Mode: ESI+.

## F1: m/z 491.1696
abundant [>50%] | 311.1498 344.1472 377.1273 [C17H21N4O4S+]
less abundant [15-50%] | 180.1013 [C10H14NO2+] 283.1197 312.1530 378.1305 392.2932 393.1180 [C20H17N4O5+ (CH10N2OS lost)] 473.1595 [C21H25N6O5S+ (H2O lost)]
ID: Best ion formula, uncertain: C21H27N6O6S+. Retention 4.5 min.

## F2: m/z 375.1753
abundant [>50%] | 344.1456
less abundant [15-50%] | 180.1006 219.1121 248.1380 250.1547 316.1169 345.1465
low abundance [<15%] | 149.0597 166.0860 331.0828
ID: No confident match or formula. Retention 5.0 min.

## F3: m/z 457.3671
abundant [>50%] | 135.1170 [C10H15+]
less abundant [15-50%] | 95.0869 109.1015 [C8H13+] 119.0867 123.1173 [C9H15+] 133.1015 [C10H13+] 149.1321 [C11H17+] 161.1305 175.1470 [C13H19+] 203.1765
ID: Ion C30H49O3+, likely [M+H]+ of C30H48O3; structure open. Retention 6.5 min.

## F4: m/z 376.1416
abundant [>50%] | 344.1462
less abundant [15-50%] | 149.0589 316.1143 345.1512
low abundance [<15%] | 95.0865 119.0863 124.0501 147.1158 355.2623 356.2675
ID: Fragments with one fitting formula: 147.1158 C11H15+, 124.0501 C5H6N3O+. Retention 4.6 min.

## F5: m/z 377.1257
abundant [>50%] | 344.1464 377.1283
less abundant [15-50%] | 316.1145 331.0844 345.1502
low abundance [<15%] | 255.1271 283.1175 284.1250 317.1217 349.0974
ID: Mass differences fit C2H6O to 331.0844. Candidate ion formulas, none certain: C17H21N4O4S+ (score 0.24, explains 68%). Retention 5.3 min.

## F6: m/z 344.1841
abundant [>50%] | 300.1950 [C19H26NO2+ (CO2 lost)]
less abundant [15-50%] | 230.1157 [C14H16NO2+] 240.1382 [C16H18NO+] 257.1418 [C16H19NO2+•] 258.1483 [C16H20NO2+ (C4H6O2 lost)] 301.1992
low abundance [<15%] | 163.0724 254.1894 [C18H24N+ (C2H2O4 lost)] 272.2004 [C18H26NO+ (C2O3 lost)] 282.1839 [C19H24NO+ (CH2O3 lost)]
ID: Best ion formula, uncertain: C20H26NO4+. The call may need more than this one scan. Retention 5.0 min.

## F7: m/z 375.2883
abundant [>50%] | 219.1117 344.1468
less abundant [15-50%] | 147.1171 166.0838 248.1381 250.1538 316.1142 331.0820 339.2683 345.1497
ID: Best ion formula, uncertain: C24H39O3+. Much of the strong signal is not assigned to this ion. Retention 5.0 min.

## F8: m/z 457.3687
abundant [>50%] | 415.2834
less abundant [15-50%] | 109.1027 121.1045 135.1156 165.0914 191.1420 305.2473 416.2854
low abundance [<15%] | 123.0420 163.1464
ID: Best ion formula, uncertain: C30H49O3+. A better scan would help confirm this. Much of the strong signal is not assigned to this ion. Retention 6.0 min.

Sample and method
Organism or sample type: Homo sapiens
Instrument: maXis
Preparation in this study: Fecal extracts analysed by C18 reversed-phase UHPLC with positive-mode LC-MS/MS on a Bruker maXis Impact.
Sample: material: feces; method: C18 RP-UHPLC, positive mode, Bruker maXis Impact; time: post supplementation; treatment: ketone supplementation with ketogenic diet
Project: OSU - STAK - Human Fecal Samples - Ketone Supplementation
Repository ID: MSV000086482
